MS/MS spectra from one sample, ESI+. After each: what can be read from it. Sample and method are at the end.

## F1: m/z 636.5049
Main peaks (>25%) at m/z 199.169 [C12H23O2+] 227.201 [C14H27O2+].
Other peaks (<25%) at m/z 200.173 228.204.
Result: Likely CCCCCCCCCCCC(=O)OCCOCCOCCOCCOCCOCCOC(=O)CCCCCCCCC or a close isomer (C34H66O9, [M+NH4]+). Confidence 0.72. Eluted at 19.9 min.
Ranked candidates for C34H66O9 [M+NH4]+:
- 72% CCCCCCCCCCCC(=O)OCCOCCOCCOCCOCCOCCOC(=O)CCCCCCCCC
- 28% none of these

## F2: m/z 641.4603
Main peaks (>25%) at m/z 641.460 [precursor].
Other peaks (<25%) at m/z 59.050 [C3H7O+] 89.060 261.221 [C16H30NaO+] 441.282 [C22H42NaO7+] 469.314 [C24H46NaO7+].
Result: Tentatively CCCCCCCCCCCC(=O)OCCOCCOCCOCCOCCOCCOC(=O)CCCCCCCCC or a related isomer (C34H66O9, [M+Na]+). This ion alone may not settle the call. Confidence 0.67. Eluted at 19.9 min.

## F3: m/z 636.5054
Main peaks (>25%) at m/z 199.169 [C12H23O2+] 227.201 [C14H27O2+].
Other peaks (<25%) at m/z 200.173 228.204.
Result: Likely CCCCCCCCCCCC(=O)OCCOCCOCCOCCOCCOCCOC(=O)CCCCCCCCC or a close isomer (C34H66O9, [M+NH4]+). Confidence 0.72. Eluted at 19.7 min.
Ranked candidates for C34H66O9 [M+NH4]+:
- 72% CCCCCCCCCCCC(=O)OCCOCCOCCOCCOCCOCCOC(=O)CCCCCCCCC
- 28% none of these

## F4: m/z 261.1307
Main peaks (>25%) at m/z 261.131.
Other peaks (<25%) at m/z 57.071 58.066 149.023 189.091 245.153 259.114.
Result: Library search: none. Formula: undetermined. Fragments with one fitting formula: 58.066 C3H8N+, 57.071 C4H9+. Eluted at 19.8 min.

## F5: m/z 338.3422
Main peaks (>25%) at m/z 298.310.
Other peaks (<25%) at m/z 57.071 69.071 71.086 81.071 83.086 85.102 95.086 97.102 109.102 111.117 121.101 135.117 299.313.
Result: The ion is C22H44NO+. Eluted at 19.6 min.

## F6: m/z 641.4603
Main peaks (>25%) at m/z 641.460 [precursor].
Other peaks (<25%) at m/z 57.071 [C4H9+] 59.050 [C3H7O+] 71.086 [C5H11+] 85.102 [C6H13+] 89.060 133.086 261.222 [C18H29O+] 441.283 [C22H42NaO7+] 469.312.
Result: Tentatively CCCCCCCCCCCC(=O)OCCOCCOCCOCCOCCOCCOC(=O)CCCCCCCCC or a related isomer (C34H66O9, [M+Na]+). This ion alone may not settle the call. Confidence 0.68. Eluted at 20.0 min.

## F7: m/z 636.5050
Main peaks (>25%) at m/z 199.169 [C12H23O2+] 227.201 [C14H27O2+].
Other peaks (<25%) at m/z 200.173 228.204.
Result: Likely CCCCCCCCCCCC(=O)OCCOCCOCCOCCOCCOCCOC(=O)CCCCCCCCC or a close isomer (C34H66O9, [M+NH4]+). Confidence 0.72. Eluted at 19.8 min.
Ranked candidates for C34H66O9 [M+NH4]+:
- 72% CCCCCCCCCCCC(=O)OCCOCCOCCOCCOCCOCCOC(=O)CCCCCCCCC
- 28% none of these

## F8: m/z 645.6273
Main peaks (>25%) at m/z 334.308 [C20H41NNaO+].
Other peaks (<25%) at m/z 59.050 [C3H7O+] 312.326 [C20H42NO+] 335.312 336.316.
Result: Tentative composition C40H82N2NaO2+. Class: Fatty Acyls. Confidence 0.68. Eluted at 20.0 min.

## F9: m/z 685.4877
Main peaks (>25%) at m/z 685.486 [precursor].
Other peaks (<25%) at m/z 57.071 [C4H9+] 59.050 [C3H7O+] 71.086 [C5H11+] 89.060 133.086 171.138 [C10H19O2+] 255.233 [C16H31O2+] 457.277 541.374 [C28H54NaO8+].
Result: Tentative composition C36H70NaO10+. Confidence 0.60. Eluted at 19.6 min.
Ranked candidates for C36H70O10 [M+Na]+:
- 15% CCCCCCCCCCCCCC(=O)OCCOCCOCCOCCOCCOCCOCCOC(=O)CCCCCCC (in silico)
- 85% none of these

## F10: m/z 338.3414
Main peaks (>25%) at m/z 57.071 [C4H9+] 69.071 [C5H9+] 71.086 [C5H11+] 81.071 [C6H9+] 83.086 [C6H11+] 95.086 [C7H11+] 97.102 [C7H13+] 100.076 [C5H10NO+] 109.102 [C8H13+] 111.117 [C8H15+] 114.092 [C6H12NO+] 121.101 [C9H13+] 135.117 [C10H15+] 338.342 [precursor].
Result: Likely formula C22H43NO ([M+H]+, ion C22H44NO+). Class: Fatty Acyls. Confidence 0.93. Eluted at 19.8 min.

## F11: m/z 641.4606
Main peaks (>25%) at m/z 641.460 [precursor].
Other peaks (<25%) at m/z 57.071 [C4H9+] 59.050 [C3H7O+] 71.086 [C5H11+] 89.060 149.023 [C8H5O3+] 261.222 [C18H29O+] 441.281 469.314 [C24H46NaO7+].
Result: The ion is C34H66NaO9+. This ion alone may not settle the call. Confidence 0.95. Eluted at 19.8 min.

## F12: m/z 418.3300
Main peaks (>25%) at m/z 112.037 [C3H7NNaO2+] 149.024 376.282 [C21H39NNaO3+ (C3H6 lost)] 377.285 418.329 [precursor].
Other peaks (<25%) at m/z 57.071 [C4H9+] 71.086 [C5H11+] 85.102 [C6H13+] 90.977 101.071 378.289.
Result: Tentative composition C24H45NNaO3+. Confidence 0.69. Eluted at 19.6 min.
Ranked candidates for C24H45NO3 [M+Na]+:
- 12% propan-2-yl 2-[methyl-[(Z)-octadec-9-enoyl]amino]acetate, CCCCCCCCC=CCCCCCCCC(=O)N(C)CC(=O)OC(C)C
- 10% propan-2-yl (2S)-2-[[(Z)-octadec-9-enoyl]amino]propanoate, CCCCCCCCC=CCCCCCCCC(=O)NC(C)C(=O)OC(C)C
- 78% none of these

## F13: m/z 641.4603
Main peaks (>25%) at m/z 641.460 [precursor].
Other peaks (<25%) at m/z 89.060 133.086 441.282 [C22H42NaO7+] 469.313.
Result: Tentatively CCCCCCCCCCCC(=O)OCCOCCOCCOCCOCCOCCOC(=O)CCCCCCCCC or a related isomer (C34H66O9, [M+Na]+). This ion alone may not settle the call. Confidence 0.68. Eluted at 19.9 min.

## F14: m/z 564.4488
Main peaks (>25%) at m/z 171.138 [C10H19O2+] 227.201 [C14H27O2+].
Other peaks (<25%) at m/z 57.071 172.141 199.169 [C12H23O2+] 228.204.
Result: Likely CCCCCCCCCCCC(=O)OCCOCCOCCOCCOCCOC(=O)CCCCCCC or a close isomer (C30H58O8, [M+NH4]+). Confidence 0.71. Eluted at 19.6 min.
Ranked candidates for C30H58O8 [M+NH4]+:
- 71% CCCCCCCCCCCC(=O)OCCOCCOCCOCCOCCOC(=O)CCCCCCC
- 7% CCCCCCCCCCCC(=O)OCCOCCOCCOCCOCCOC(=O)C(CC)CCCC
- 22% none of these

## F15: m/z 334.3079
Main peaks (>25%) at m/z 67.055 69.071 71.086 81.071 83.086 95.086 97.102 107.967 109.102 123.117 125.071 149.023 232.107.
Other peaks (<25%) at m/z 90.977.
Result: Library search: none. Formula: undetermined. Fragments with one fitting formula: 125.071 C6H9N2O+, 123.117 C9H15+, 109.102 C8H13+, 97.102 C7H13+, 95.086 C7H11+, 83.086 C6H11+, 81.071 C6H9+, 71.086 C5H11+, 69.071 C5H9+, 67.055 C5H7+. Eluted at 19.8 min.

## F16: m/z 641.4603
Main peaks (>25%) at m/z 641.459 [precursor].
Other peaks (<25%) at m/z 57.071 [C4H9+] 59.050 [C3H7O+] 71.086 [C5H11+] 85.102 [C6H13+] 87.045 [C4H7O2+] 89.060 133.086 283.263 [C18H35O2+] 441.282 [C22H42NaO7+] 469.310.
Result: Tentatively CCCCCCCCCCCC(=O)OCCOCCOCCOCCOCCOCCOC(=O)CCCCCCCCC or a related isomer (C34H66O9, [M+Na]+). This ion alone may not settle the call. Confidence 0.68. Eluted at 20.0 min.

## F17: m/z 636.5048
Main peaks (>25%) at m/z 199.169 [C12H23O2+] 227.201 [C14H27O2+].
Other peaks (<25%) at m/z 200.173 228.204.
Result: Likely CCCCCCCCCCCC(=O)OCCOCCOCCOCCOCCOCCOC(=O)CCCCCCCCC or a close isomer (C34H66O9, [M+NH4]+). Confidence 0.72. Eluted at 19.8 min.
Ranked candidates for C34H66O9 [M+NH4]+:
- 72% CCCCCCCCCCCC(=O)OCCOCCOCCOCCOCCOCCOC(=O)CCCCCCCCC
- 28% none of these

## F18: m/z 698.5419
Main peaks (>25%) at m/z 311.294 [C20H39O2+].
Other peaks (<25%) at m/z 89.060 [C4H9O2+] 133.086 [C6H13O3+] 312.298.
Result: Likely CCCCCCCCCCCCCCCCCC(=O)OCCOCCOCCOCCOCCOCCOCCOCCOCCO or a close isomer (C36H72O11, [M+NH4]+). Class: Fatty Acyls. Confidence 0.74. Eluted at 19.9 min.
Ranked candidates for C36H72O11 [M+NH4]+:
- 74% CCCCCCCCCCCCCCCCCC(=O)OCCOCCOCCOCCOCCOCCOCCOCCOCCO
- 26% none of these

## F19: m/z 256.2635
Main peaks (>25%) at m/z 256.263 [precursor].
Other peaks (<25%) at m/z 57.071 [C4H9+] 69.071 [C5H9+] 71.086 [C5H11+] 74.061 [C3H8NO+] 83.086 [C6H11+] 85.102 [C6H13+] 88.076 [C4H10NO+] 89.060 95.086 [C7H11+] 102.092 [C5H12NO+] 116.107 [C6H14NO+] 130.123 [C7H16NO+] 133.086.
Result: Likely Palmitamide, CCCCCCCCCCCCCCCC(N)=O or a close isomer (C16H33NO, [M+H]+). Confidence 0.86. Eluted at 19.7 min.
Ranked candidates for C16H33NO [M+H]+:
- 86% Palmitamide, CCCCCCCCCCCCCCCC(N)=O
- 14% none of these

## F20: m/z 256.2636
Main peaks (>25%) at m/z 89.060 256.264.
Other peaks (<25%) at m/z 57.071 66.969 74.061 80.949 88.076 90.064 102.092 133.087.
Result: The ion is C16H34NO+. Eluted at 19.9 min.

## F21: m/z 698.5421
Main peaks (>25%) at m/z 311.294 [C20H39O2+].
Other peaks (<25%) at m/z 89.060 [C4H9O2+] 133.086 [C6H13O3+] 312.298.
Result: Likely CCCCCCCCCCCCCCCCCC(=O)OCCOCCOCCOCCOCCOCCOCCOCCOCCO or a close isomer (C36H72O11, [M+NH4]+). Class: Fatty Acyls. Confidence 0.74. Eluted at 19.8 min.
Ranked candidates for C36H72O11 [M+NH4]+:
- 74% CCCCCCCCCCCCCCCCCC(=O)OCCOCCOCCOCCOCCOCCOCCOCCOCCO
- 26% none of these

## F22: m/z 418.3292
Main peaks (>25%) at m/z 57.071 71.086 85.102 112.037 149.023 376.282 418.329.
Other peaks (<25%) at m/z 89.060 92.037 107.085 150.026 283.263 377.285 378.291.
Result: Tentative composition C24H45NNaO3+. Eluted at 19.7 min.

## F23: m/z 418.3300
Main peaks (>25%) at m/z 112.037 [C3H7NNaO2+] 376.282 [C21H39NNaO3+ (C3H6 lost)] 418.329 [precursor].
Other peaks (<25%) at m/z 57.071 [C4H9+] 71.086 [C5H11+] 85.102 [C6H13+] 149.023 377.286 378.289.
Result: Tentative composition C24H45NNaO3+. Confidence 0.69. Eluted at 19.6 min.
Ranked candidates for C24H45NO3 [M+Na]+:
- 12% propan-2-yl 2-[methyl-[(Z)-octadec-9-enoyl]amino]acetate, CCCCCCCCC=CCCCCCCCC(=O)N(C)CC(=O)OC(C)C
- 10% propan-2-yl (2S)-2-[[(Z)-octadec-9-enoyl]amino]propanoate, CCCCCCCCC=CCCCCCCCC(=O)NC(C)C(=O)OC(C)C
- 78% none of these

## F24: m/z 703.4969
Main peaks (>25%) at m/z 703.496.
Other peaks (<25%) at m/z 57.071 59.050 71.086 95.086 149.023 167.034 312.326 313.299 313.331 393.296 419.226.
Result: The ion is C36H72NaO11+. This ion alone may not settle the call. Eluted at 19.8 min.

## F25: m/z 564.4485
Main peaks (>25%) at m/z 171.138 [C10H19O2+] 227.201 [C14H27O2+].
Other peaks (<25%) at m/z 57.071 172.141 199.169 [C12H23O2+] 228.204.
Result: Likely CCCCCCCCCCCC(=O)OCCOCCOCCOCCOCCOC(=O)CCCCCCC or a close isomer (C30H58O8, [M+NH4]+). Class: Glycerolipids. Confidence 0.72. Eluted at 19.7 min.
Ranked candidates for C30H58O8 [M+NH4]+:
- 72% CCCCCCCCCCCC(=O)OCCOCCOCCOCCOCCOC(=O)CCCCCCC
- 7% CCCCCCCCCCCC(=O)OCCOCCOCCOCCOCCOC(=O)C(CC)CCCC
- 21% none of these

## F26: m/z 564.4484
Main peaks (>25%) at m/z 171.138 [C10H19O2+] 227.201 [C14H27O2+].
Other peaks (<25%) at m/z 57.071 172.141 228.204.
Result: Likely CCCCCCCCCCCC(=O)OCCOCCOCCOCCOCCOC(=O)CCCCCCC or a close isomer (C30H58O8, [M+NH4]+). Class: Glycerolipids. Confidence 0.72. Eluted at 19.8 min.
Ranked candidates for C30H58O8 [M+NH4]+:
- 72% CCCCCCCCCCCC(=O)OCCOCCOCCOCCOCCOC(=O)CCCCCCC
- 7% CCCCCCCCCCCC(=O)OCCOCCOCCOCCOCCOC(=O)C(CC)CCCC
- 21% none of these

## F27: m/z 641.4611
Main peaks (>25%) at m/z 641.459 [precursor].
Other peaks (<25%) at m/z 59.050 [C3H7O+] 71.086 [C5H11+] 89.060 92.037 101.072 133.086 149.024 [C8H5O3+] 441.281 469.315 [C24H46NaO7+].
Result: Tentatively CCCCCCCCCCCC(=O)OCCOCCOCCOCCOCCOCCOC(=O)CCCCCCCCC or a related isomer (C34H66O9, [M+Na]+). This ion alone may not settle the call. Confidence 0.67. Eluted at 19.7 min.

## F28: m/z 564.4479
Main peaks (>25%) at m/z 171.138 [C10H19O2+] 227.201 [C14H27O2+].
Other peaks (<25%) at m/z 57.071 172.141 228.204 312.326 [C20H42NO+].
Result: Likely CCCCCCCCCCCC(=O)OCCOCCOCCOCCOCCOC(=O)CCCCCCC or a close isomer (C30H58O8, [M+NH4]+). Confidence 0.71. Eluted at 19.8 min.
Ranked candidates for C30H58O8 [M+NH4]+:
- 71% CCCCCCCCCCCC(=O)OCCOCCOCCOCCOCCOC(=O)CCCCCCC
- 7% CCCCCCCCCCCC(=O)OCCOCCOCCOCCOCCOC(=O)C(CC)CCCC
- 22% none of these

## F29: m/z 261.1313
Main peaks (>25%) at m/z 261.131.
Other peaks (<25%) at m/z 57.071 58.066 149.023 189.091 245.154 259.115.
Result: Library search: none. Formula: undetermined. Fragments with one fitting formula: 58.066 C3H8N+, 57.071 C4H9+. Eluted at 19.6 min.

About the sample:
Species: Theonella swinhoei
Instrument: Q Exactive
Material: whole sponge
Strain: yellow chemotype
Title: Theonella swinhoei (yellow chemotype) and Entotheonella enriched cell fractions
